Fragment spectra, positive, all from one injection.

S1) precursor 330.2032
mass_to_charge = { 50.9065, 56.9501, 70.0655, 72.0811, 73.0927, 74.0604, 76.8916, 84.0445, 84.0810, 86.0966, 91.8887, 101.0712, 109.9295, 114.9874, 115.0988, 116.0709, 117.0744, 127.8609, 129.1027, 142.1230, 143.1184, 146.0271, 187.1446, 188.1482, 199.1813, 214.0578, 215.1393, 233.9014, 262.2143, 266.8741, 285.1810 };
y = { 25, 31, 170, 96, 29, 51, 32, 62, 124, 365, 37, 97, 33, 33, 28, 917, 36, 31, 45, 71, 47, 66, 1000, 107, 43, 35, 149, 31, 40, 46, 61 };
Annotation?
Likely formula C15H27N3O5 ([M+H]+, ion C15H28N3O5+). Eluted at 1.4 min.
Annotated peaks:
- 70.0655 = C4H8N+
- 72.0811 = C4H10N+
- 74.0604 = C3H8NO+
- 84.0445 = C4H6NO+
- 84.0810 = C5H10N+
- 86.0966 = C5H12N+
- 101.0712 = C4H9N2O+
- 116.0709 = C5H10NO2+
- 129.1027 = C6H13N2O+
- 142.1230 = C8H16NO+
- 143.1184 = C7H15N2O+
- 187.1446 = C9H19N2O2+
- 199.1813 = C11H23N2O+
- 215.1393 = C10H19N2O3+
- 285.1810 = C14H25N2O4+
Possible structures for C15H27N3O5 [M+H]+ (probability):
- Thr-Ile-Pro, CCC(C)C(NC(=O)C(N)C(C)O)C(=O)N1CCCC1C(=O)O, p=0.17
- Thr-Leu-Pro, CC(C)CC(NC(=O)C(N)C(C)O)C(=O)N1CCCC1C(=O)O, p=0.09
- other, p=0.74

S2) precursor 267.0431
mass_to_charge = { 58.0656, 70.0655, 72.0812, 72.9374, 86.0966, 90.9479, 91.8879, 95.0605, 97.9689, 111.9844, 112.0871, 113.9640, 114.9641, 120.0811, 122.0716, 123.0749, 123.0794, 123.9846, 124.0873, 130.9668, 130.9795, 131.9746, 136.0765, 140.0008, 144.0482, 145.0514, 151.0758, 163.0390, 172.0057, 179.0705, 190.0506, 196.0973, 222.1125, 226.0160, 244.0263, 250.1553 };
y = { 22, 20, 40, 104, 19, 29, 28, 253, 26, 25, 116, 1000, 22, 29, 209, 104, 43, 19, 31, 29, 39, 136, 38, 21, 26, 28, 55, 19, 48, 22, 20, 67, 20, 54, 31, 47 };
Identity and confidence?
Reads as iron adduct ion (FeC10H15N2O3+). Eluted at 1.4 min.

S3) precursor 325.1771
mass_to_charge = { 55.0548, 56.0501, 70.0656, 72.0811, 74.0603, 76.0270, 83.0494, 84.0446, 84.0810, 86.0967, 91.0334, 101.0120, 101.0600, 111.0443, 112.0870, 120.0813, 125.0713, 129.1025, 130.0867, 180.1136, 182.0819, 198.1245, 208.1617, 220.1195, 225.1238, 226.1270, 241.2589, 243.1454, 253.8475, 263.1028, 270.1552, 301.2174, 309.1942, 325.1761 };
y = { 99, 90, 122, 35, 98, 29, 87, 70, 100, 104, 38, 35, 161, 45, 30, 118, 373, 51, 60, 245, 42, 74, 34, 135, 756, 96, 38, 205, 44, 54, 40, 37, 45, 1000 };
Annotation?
Tentative composition C16H25N2O5+. This scan alone may not settle the call. Eluted at 1.4 min.
Annotated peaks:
- 55.0548 = C4H7+
- 56.0501 = C3H6N+
- 70.0656 = C4H8N+
- 72.0811 = C4H10N+
- 74.0603 = C3H8NO+
- 83.0494 = C5H7O+
- 84.0446 = C4H6NO+
- 84.0810 = C5H10N+
- 86.0967 = C5H12N+
- 101.0600 = C5H9O2+
- 111.0443 = C6H7O2+
- 120.0813 = C8H10N+
- 125.0713 = C6H9N2O+
- 129.1025 = C6H13N2O+
- 130.0867 = C6H12NO2+
- 182.0819 = C9H12NO3+
- 225.1238 = C11H17N2O3+
- 263.1028 = C13H15N2O4+
- 325.1761 = precursor

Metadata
Organism: Homo sapiens
Instrument: Q Exactive
Study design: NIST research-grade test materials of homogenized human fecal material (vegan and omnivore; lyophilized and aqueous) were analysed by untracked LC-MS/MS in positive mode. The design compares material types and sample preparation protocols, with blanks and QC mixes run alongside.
Sample metadata: extract: methanol-water (1:1); material form: aqueous; material: feces; method: Q Exactive, C18 reverse phase, positive mode; treatment: omnivore diet
Project: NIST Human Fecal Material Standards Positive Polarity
